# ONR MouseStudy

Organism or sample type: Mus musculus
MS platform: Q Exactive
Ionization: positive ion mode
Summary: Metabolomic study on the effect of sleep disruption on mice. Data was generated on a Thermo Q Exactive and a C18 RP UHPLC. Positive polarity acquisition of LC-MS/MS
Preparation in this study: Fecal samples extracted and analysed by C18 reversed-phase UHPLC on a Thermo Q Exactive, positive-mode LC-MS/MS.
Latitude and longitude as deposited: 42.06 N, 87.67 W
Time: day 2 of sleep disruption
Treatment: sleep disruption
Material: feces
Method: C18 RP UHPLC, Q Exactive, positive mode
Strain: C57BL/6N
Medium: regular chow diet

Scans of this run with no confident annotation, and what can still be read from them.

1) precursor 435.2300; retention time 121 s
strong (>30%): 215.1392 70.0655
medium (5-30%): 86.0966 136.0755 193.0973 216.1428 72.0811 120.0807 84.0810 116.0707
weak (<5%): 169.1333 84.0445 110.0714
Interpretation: By mass alone: 120.0807 C8H10N+, 116.0707 C5H10NO2+, 86.0966 C5H12N+, 84.0810 C5H10N+, 72.0811 C4H10N+, 70.0655 C4H8N+. Possible markers: 86.0966 (leucine or isoleucine immonium), 70.0655 (proline immonium). Ranked ion formulas (unconfirmed): C23H35N2O4S+ 0.11.

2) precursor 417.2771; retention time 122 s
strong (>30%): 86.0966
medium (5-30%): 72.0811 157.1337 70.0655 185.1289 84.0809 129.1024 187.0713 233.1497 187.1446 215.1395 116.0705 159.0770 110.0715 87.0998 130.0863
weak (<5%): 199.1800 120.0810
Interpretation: By mass alone: 116.0705 C5H10NO2+, 86.0966 C5H12N+, 84.0809 C5H10N+, 72.0811 C4H10N+, 70.0655 C4H8N+. Possible markers: 86.0966 (leucine or isoleucine immonium). Ranked ion formulas (unconfirmed): C21H41N2O4S+ 0.26.

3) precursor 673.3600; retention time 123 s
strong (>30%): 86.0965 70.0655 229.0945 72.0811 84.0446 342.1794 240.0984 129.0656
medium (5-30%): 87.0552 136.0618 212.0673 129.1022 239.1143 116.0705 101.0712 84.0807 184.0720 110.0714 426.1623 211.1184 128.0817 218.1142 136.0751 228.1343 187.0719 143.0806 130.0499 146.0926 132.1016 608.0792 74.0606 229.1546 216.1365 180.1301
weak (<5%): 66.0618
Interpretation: By mass alone: 130.0499 C5H8NO3+, 129.0656 C5H9N2O2+, 128.0817 C5H10N3O+, 116.0705 C5H10NO2+, 101.0712 C4H9N2O+, 87.0552 C3H7N2O+, 86.0965 C5H12N+, 84.0807 C5H10N+, 84.0446 C4H6NO+, 74.0606 C3H8NO+, 72.0811 C4H10N+, 70.0655 C4H8N+. Possible markers: 84.0446 (glutamate or glutamine fragment), 70.0655 (proline immonium).

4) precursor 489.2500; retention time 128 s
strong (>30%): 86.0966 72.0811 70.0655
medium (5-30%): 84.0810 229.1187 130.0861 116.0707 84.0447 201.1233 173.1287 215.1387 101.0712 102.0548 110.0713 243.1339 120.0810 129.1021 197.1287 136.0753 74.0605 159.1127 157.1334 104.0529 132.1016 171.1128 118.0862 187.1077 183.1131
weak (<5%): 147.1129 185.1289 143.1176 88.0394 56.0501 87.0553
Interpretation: By mass alone: 120.0810 C8H10N+, 118.0862 C5H12NO2+, 116.0707 C5H10NO2+, 110.0713 C5H8N3+, 102.0548 C4H8NO2+, 101.0712 C4H9N2O+, 86.0966 C5H12N+, 84.0810 C5H10N+, 84.0447 C4H6NO+, 74.0605 C3H8NO+, 72.0811 C4H10N+, 70.0655 C4H8N+. Possible markers: 86.0966 (leucine or isoleucine immonium), 84.0810 (lysine or pipecolate immonium), 70.0655 (proline immonium).

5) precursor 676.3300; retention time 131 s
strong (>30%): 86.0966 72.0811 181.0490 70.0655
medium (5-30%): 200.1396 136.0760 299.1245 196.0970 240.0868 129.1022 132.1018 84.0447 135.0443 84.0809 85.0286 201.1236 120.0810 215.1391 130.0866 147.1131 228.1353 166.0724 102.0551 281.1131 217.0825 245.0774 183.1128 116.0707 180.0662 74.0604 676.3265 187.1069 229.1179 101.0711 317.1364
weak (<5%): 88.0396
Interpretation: By mass alone: 147.1131 C6H15N2O2+, 136.0760 C8H10NO+, 130.0866 C6H12NO2+, 120.0810 C8H10N+, 116.0707 C5H10NO2+, 102.0551 C4H8NO2+, 101.0711 C4H9N2O+, 86.0966 C5H12N+, 85.0286 C4H5O2+, 84.0809 C5H10N+, 84.0447 C4H6NO+, 74.0604 C3H8NO+, 72.0811 C4H10N+, 70.0655 C4H8N+. Possible markers: 136.0760 (tyrosine immonium), 86.0966 (leucine or isoleucine immonium), 84.0809 (lysine or pipecolate immonium).

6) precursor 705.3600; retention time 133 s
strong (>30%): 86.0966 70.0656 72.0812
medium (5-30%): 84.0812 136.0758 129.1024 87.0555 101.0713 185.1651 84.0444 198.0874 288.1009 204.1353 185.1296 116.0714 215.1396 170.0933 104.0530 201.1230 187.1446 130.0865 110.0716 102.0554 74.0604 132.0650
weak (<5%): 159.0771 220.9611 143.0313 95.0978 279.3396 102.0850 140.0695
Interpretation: By mass alone: 132.0650 C5H10NO3+, 130.0865 C6H12NO2+, 129.1024 C6H13N2O+, 116.0714 C5H10NO2+, 102.0554 C4H8NO2+, 101.0713 C4H9N2O+, 87.0555 C3H7N2O+, 86.0966 C5H12N+, 84.0812 C5H10N+, 84.0444 C4H6NO+, 74.0604 C3H8NO+, 72.0812 C4H10N+, 70.0656 C4H8N+. Possible markers: 86.0966 (leucine or isoleucine immonium), 84.0812 (lysine or pipecolate immonium), 84.0444 (glutamate or glutamine fragment). Ranked ion formulas (unconfirmed): C36H53N2O12+ 0.11.

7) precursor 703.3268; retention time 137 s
strong (>30%): 86.0966 [C5H12N+] 70.0655 [C4H8N+] 72.0811 [C4H10N+] 187.0707 84.0809 [C5H10N+]
medium (5-30%): 129.0661 [C5H9N2O2+] 258.1081 [C10H16N3O5+] 244.0926 [C9H14N3O5+] 110.0713 [C5H8N3+] 143.1178 [C7H15N2O+] 120.0805 [C8H10N+] 84.0447 [C4H6NO+] 141.0657 [C6H9N2O2+] 359.1212 136.0759 [C8H10NO+] 288.0803 129.1026 [C6H13N2O+] 199.0714 159.0768 [C6H11N2O3+] 385.1334 116.0704 [C5H10NO2+] 173.0565 501.1964 240.0980 [C10H14N3O4+] 412.1477 146.1173 [C7H16NO2+] 102.0550 [C4H8NO2+] 315.1315 101.0707 [C4H9N2O+] 143.0814 [C6H11N2O2+] 88.0392 [C3H6NO2+] 181.0488 155.0818 [C7H11N2O2+] 185.1295 329.1458 115.0868 [C5H11N2O+]
Interpretation: Best ion formula, uncertain: C31H48N6NaO11+. Another ion of the same compound would help confirm this. (p = 0.60)

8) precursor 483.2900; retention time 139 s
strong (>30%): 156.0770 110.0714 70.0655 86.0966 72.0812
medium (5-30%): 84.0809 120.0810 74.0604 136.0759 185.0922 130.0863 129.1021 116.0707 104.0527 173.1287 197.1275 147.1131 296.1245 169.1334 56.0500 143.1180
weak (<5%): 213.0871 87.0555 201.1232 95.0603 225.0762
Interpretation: By mass alone: 147.1131 C6H15N2O2+, 136.0759 C8H10NO+, 120.0810 C8H10N+, 116.0707 C5H10NO2+, 86.0966 C5H12N+, 84.0809 C5H10N+, 74.0604 C3H8NO+, 72.0812 C4H10N+, 70.0655 C4H8N+, 56.0500 C3H6N+. Possible markers: 86.0966 (leucine or isoleucine immonium), 70.0655 (proline immonium).

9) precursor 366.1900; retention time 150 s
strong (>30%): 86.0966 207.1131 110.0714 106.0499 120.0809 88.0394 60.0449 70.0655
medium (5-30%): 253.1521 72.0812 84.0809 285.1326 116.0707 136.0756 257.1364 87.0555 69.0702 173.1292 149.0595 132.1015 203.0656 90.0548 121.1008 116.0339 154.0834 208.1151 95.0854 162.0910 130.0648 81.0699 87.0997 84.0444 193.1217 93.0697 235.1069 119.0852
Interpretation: By mass alone: 130.0648 C9H8N+, 121.1008 C9H13+, 120.0809 C8H10N+, 119.0852 C9H11+, 116.0707 C5H10NO2+, 116.0339 C4H6NO3+, 106.0499 C3H8NO3+, 95.0854 C7H11+, 93.0697 C7H9+, 90.0548 C3H8NO2+, 88.0394 C3H6NO2+, 87.0555 C3H7N2O+, 86.0966 C5H12N+, 84.0809 C5H10N+, 84.0444 C4H6NO+, 81.0699 C6H9+, 72.0812 C4H10N+, 70.0655 C4H8N+, 69.0702 C5H9+, 60.0449 C2H6NO+. Possible markers: 120.0809 (phenylalanine immonium), 86.0966 (leucine or isoleucine immonium), 84.0809 (lysine or pipecolate immonium).

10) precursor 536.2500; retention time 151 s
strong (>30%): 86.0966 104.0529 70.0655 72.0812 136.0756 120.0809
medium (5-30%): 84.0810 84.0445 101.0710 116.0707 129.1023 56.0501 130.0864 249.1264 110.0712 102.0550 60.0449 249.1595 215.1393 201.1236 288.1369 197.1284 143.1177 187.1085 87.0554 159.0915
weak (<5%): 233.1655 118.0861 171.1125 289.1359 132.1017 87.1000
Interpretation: By mass alone: 159.0915 C10H11N2+, 130.0864 C6H12NO2+, 120.0809 C8H10N+, 116.0707 C5H10NO2+, 110.0712 C5H8N3+, 102.0550 C4H8NO2+, 101.0710 C4H9N2O+, 87.0554 C3H7N2O+, 86.0966 C5H12N+, 84.0810 C5H10N+, 84.0445 C4H6NO+, 72.0812 C4H10N+, 70.0655 C4H8N+, 60.0449 C2H6NO+, 56.0501 C3H6N+. Possible markers: 120.0809 (phenylalanine immonium), 86.0966 (leucine or isoleucine immonium), 84.0810 (lysine or pipecolate immonium).

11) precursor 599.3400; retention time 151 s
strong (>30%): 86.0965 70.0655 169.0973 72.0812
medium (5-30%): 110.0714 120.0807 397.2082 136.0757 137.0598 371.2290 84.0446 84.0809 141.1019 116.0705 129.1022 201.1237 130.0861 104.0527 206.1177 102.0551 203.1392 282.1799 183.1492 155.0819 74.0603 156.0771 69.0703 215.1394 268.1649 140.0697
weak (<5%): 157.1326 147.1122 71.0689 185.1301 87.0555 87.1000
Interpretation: By mass alone: 120.0807 C8H10N+, 116.0705 C5H10NO2+, 102.0551 C4H8NO2+, 86.0965 C5H12N+, 84.0809 C5H10N+, 84.0446 C4H6NO+, 74.0603 C3H8NO+, 72.0812 C4H10N+, 70.0655 C4H8N+, 69.0703 C5H9+. Possible markers: 120.0807 (phenylalanine immonium), 86.0965 (leucine or isoleucine immonium), 84.0446 (glutamate or glutamine fragment).

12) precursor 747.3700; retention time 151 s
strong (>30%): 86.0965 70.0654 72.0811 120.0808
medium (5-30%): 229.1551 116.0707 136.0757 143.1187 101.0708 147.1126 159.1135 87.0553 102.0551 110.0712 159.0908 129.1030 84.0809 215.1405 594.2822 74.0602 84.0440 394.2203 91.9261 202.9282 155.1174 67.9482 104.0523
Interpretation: By mass alone: 147.1126 C6H15N2O2+, 143.1187 C7H15N2O+, 129.1030 C6H13N2O+, 120.0808 C8H10N+, 116.0707 C5H10NO2+, 110.0712 C5H8N3+, 102.0551 C4H8NO2+, 101.0708 C4H9N2O+, 87.0553 C3H7N2O+, 86.0965 C5H12N+, 84.0809 C5H10N+, 84.0440 C4H6NO+, 74.0602 C3H8NO+, 72.0811 C4H10N+, 70.0654 C4H8N+. Possible markers: 120.0808 (phenylalanine immonium), 86.0965 (leucine or isoleucine immonium), 70.0654 (proline immonium).

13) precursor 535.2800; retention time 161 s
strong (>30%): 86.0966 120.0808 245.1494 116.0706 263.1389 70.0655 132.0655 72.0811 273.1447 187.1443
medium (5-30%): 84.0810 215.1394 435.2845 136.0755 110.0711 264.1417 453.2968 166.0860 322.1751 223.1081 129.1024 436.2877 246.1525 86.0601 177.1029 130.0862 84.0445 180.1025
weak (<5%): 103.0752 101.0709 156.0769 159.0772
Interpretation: By mass alone: 132.0655 C5H10NO3+, 129.1024 C6H13N2O+, 120.0808 C8H10N+, 116.0706 C5H10NO2+, 110.0711 C5H8N3+, 86.0966 C5H12N+, 86.0601 C4H8NO+, 84.0810 C5H10N+, 84.0445 C4H6NO+, 72.0811 C4H10N+, 70.0655 C4H8N+. Possible markers: 120.0808 (phenylalanine immonium), 86.0966 (leucine or isoleucine immonium), 84.0810 (lysine or pipecolate immonium).

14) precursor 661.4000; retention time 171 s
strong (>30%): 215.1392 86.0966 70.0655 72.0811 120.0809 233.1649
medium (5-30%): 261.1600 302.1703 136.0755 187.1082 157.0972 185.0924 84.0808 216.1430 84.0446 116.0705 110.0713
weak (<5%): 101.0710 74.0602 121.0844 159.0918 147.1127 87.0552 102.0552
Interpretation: By mass alone: 120.0809 C8H10N+, 116.0705 C5H10NO2+, 110.0713 C5H8N3+, 86.0966 C5H12N+, 84.0808 C5H10N+, 84.0446 C4H6NO+, 72.0811 C4H10N+, 70.0655 C4H8N+. Possible markers: 120.0809 (phenylalanine immonium), 86.0966 (leucine or isoleucine immonium), 70.0655 (proline immonium).

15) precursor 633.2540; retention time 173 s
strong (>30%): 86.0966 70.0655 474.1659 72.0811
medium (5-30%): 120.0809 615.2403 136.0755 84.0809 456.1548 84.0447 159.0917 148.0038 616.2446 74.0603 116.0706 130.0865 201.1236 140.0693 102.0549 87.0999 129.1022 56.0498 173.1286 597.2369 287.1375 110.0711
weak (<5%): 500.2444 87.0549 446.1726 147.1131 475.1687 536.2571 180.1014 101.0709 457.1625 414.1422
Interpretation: By mass alone: 159.0917 C10H11N2+, 130.0865 C6H12NO2+, 120.0809 C8H10N+, 116.0706 C5H10NO2+, 110.0711 C5H8N3+, 102.0549 C4H8NO2+, 86.0966 C5H12N+, 84.0809 C5H10N+, 84.0447 C4H6NO+, 74.0603 C3H8NO+, 72.0811 C4H10N+, 70.0655 C4H8N+, 56.0498 C3H6N+. Possible markers: 159.0917 (tryptophan immonium), 120.0809 (phenylalanine immonium), 86.0966 (leucine or isoleucine immonium). Ranked ion formulas (unconfirmed): C33H37N4O9+ 0.10.

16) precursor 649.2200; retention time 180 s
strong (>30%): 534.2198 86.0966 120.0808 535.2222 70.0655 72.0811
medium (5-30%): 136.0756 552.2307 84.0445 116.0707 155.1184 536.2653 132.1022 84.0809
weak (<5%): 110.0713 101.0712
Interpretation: By mass alone: 155.1184 C8H15N2O+, 132.1022 C6H14NO2+, 120.0808 C8H10N+, 116.0707 C5H10NO2+, 86.0966 C5H12N+, 84.0809 C5H10N+, 84.0445 C4H6NO+, 72.0811 C4H10N+, 70.0655 C4H8N+. Possible markers: 120.0808 (phenylalanine immonium), 86.0966 (leucine or isoleucine immonium), 70.0655 (proline immonium). Ranked ion formulas (unconfirmed): C25H37N4O16+ 0.10.
